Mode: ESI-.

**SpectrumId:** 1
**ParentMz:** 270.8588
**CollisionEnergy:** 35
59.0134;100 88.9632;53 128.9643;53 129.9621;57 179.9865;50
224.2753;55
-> Likely inorganic or metal-containing ion. Estimated probability 0.65. Eluted at 11.4 min.

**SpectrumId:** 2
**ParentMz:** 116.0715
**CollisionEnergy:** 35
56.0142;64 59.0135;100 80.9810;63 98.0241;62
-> Ion C5H10NO2-, likely [M-H]- of C5H11NO2; structure open. Estimated probability 0.78. Eluted at 11.1 min.
Peaks:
  59.0135 = C2H3O2-
  56.0142 = C2H2NO-

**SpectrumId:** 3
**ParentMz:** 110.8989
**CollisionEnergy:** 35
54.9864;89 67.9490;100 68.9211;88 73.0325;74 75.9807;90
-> Likely inorganic or metal-containing ion. Estimated probability 0.65. The spectrum may be mixed. Eluted at 11.1 min.

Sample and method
Sample origin: Vibrio cholerae
Acquired on: Thermo Fusion Orbitrap
Sample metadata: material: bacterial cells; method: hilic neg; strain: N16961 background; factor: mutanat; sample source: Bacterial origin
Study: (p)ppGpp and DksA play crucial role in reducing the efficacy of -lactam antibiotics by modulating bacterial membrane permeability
